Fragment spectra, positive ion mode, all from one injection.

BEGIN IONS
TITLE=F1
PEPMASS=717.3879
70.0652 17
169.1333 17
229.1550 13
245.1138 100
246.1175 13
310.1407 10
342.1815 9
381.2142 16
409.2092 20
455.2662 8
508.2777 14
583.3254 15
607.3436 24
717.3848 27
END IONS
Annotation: By mass alone: 70.0652 C4H8N+. Often a marker: 70.0652 (proline immonium); isomers are possible. No formula scored well. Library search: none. Observed at 6.8 min.

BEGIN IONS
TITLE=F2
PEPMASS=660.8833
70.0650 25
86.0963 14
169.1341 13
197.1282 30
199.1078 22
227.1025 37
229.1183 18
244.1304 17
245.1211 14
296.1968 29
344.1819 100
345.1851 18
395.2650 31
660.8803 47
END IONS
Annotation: By mass alone: 169.1341 C9H17N2O+, 86.0963 C5H12N+, 70.0650 C4H8N+. Often a marker: 70.0650 (proline immonium); isomers are possible. No formula scored well. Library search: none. Observed at 6.6 min.

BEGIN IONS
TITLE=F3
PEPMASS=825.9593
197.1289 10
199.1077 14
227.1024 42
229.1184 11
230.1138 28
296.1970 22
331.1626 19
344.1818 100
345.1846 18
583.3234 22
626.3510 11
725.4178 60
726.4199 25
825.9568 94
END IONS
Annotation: No formula scored well. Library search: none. Observed at 6.6 min.

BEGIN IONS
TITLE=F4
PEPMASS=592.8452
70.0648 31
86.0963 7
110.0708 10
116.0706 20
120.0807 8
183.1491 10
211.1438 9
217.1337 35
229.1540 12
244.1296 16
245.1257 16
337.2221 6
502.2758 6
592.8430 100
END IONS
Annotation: By mass alone: 116.0706 C5H10NO2+, 110.0708 C5H8N3+, 86.0963 C5H12N+, 70.0648 C4H8N+. Often a marker: 110.0708 (histidine immonium), 86.0963 (leucine or isoleucine immonium), 70.0648 (proline immonium); isomers are possible. No formula scored well. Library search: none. Observed at 6.5 min.

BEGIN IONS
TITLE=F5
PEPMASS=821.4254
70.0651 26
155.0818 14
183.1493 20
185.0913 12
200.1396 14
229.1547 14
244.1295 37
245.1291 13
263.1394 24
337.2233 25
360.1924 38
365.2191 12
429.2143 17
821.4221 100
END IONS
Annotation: Tentative composition C41H57N8O10+. Observed at 6.8 min.
Fragment ions: 821.4221 C41H57N8O10+ (precursor); 263.1394 C14H19N2O3+; 245.1291 C14H17N2O2+; 229.1547 C11H21N2O3+; 200.1396 C9H18N3O2+; 185.0913 C8H13N2O3+; 155.0818 C7H11N2O2+; 70.0651 C4H8N+

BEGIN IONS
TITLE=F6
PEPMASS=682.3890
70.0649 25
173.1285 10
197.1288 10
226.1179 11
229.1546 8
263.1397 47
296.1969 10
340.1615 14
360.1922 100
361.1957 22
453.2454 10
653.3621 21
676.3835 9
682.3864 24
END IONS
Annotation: By mass alone: 70.0649 C4H8N+. Often a marker: 70.0649 (proline immonium); isomers are possible. No formula scored well. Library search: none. Observed at 6.9 min.

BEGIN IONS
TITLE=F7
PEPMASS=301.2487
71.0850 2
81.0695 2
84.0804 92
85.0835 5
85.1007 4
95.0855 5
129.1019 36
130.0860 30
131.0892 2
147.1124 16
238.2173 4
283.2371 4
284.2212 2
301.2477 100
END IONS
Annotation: Tentatively Lys-C10:0, CCCCCCCCCC(=O)NC(CCCCN)C(=O)O (C16H32N2O3, [M+H]+). Class: Carboxylic acids and derivatives. Observed at 6.5 min.
Fragment ions: 301.2477 C16H33N2O3+ (precursor); 283.2371 C16H31N2O2+; 238.2173 C15H28NO+; 147.1124 C6H15N2O2+; 130.0860 C6H12NO2+; 129.1019 C6H13N2O+; 95.0855 C7H11+; 84.0804 C5H10N+
Chance of each structure for C16H32N2O3 [M+H]+: Lys-C10:0, CCCCCCCCCC(=O)NC(CCCCN)C(=O)O, p=0.66; something else, p=0.34

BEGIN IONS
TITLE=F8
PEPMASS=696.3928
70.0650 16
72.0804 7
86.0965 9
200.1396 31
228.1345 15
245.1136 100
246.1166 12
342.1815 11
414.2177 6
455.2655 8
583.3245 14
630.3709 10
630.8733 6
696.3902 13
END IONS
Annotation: Tentative composition C32H54N7O10+. A better scan would help confirm this. Observed at 7.0 min.
Fragment ions: 696.3902 C32H54N7O10+ (precursor); 630.3709 C29H52N5O10+; 414.2177 C14H32N5O9+; 342.1815 C19H24N3O3+; 228.1345 C10H18N3O3+; 200.1396 C9H18N3O2+; 86.0965 C5H12N+; 72.0804 C4H10N+; 70.0650 C4H8N+

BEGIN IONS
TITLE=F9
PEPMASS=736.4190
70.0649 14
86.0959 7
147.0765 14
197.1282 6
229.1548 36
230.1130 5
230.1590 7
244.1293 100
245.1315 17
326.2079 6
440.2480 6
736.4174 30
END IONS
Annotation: By mass alone: 86.0959 C5H12N+, 70.0649 C4H8N+. No formula scored well. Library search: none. Observed at 6.5 min.

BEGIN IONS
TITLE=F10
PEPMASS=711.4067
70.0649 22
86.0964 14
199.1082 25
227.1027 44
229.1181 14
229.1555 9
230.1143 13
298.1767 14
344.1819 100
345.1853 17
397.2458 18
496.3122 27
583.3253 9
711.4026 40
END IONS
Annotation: By mass alone: 86.0964 C5H12N+, 70.0649 C4H8N+. Often a marker: 70.0649 (proline immonium); isomers are possible. No formula scored well. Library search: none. Observed at 6.6 min.

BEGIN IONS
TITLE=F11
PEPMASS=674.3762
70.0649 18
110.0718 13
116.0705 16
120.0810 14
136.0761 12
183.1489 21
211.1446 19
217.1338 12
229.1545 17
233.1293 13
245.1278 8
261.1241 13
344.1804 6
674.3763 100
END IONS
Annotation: By mass alone: 136.0761 C8H10NO+, 116.0705 C5H10NO2+, 70.0649 C4H8N+. Often a marker: 136.0761 (tyrosine immonium), 70.0649 (proline immonium); isomers are possible. No formula scored well. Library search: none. Observed at 6.8 min.

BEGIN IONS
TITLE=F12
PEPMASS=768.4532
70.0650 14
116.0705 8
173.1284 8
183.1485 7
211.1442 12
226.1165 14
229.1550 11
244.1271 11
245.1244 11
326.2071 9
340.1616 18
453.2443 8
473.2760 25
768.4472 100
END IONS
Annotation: By mass alone: 116.0705 C5H10NO2+, 70.0650 C4H8N+. Often a marker: 70.0650 (proline immonium); isomers are possible. No formula scored well. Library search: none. Observed at 6.5 min.

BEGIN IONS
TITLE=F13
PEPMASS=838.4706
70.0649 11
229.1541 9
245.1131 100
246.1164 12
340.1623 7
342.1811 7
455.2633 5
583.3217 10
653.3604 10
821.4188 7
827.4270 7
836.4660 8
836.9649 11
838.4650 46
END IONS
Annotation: Tentative composition C41H65N7NaO10+. This ion alone may not settle the call. Observed at 7.0 min.
Fragment ions: 838.4650 C41H65N7NaO10+ (precursor); 229.1541 C11H21N2O3+; 70.0649 C4H8N+

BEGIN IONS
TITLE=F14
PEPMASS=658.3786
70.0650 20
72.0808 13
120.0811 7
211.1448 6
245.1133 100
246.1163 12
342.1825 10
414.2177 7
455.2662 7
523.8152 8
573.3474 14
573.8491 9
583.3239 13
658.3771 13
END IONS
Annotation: By mass alone: 72.0808 C4H10N+, 70.0650 C4H8N+. Often a marker: 70.0650 (proline immonium); isomers are possible. No formula scored well. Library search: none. Observed at 7.0 min.

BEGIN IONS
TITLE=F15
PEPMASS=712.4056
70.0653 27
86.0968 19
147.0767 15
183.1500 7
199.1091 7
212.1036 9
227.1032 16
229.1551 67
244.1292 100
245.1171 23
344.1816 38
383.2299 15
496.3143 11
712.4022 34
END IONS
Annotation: By mass alone: 86.0968 C5H12N+, 70.0653 C4H8N+. Often a marker: 86.0968 (leucine or isoleucine immonium), 70.0653 (proline immonium); isomers are possible. No formula scored well. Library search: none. Observed at 6.8 min.

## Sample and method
Species: Burkholderia
Acquired on: impact
This injection: strain: Burkholderia cenocepacia K56-2; time: 24 h; medium: LB; extract: solid-phase extraction
Project: Burkholderia trimethoprim LB
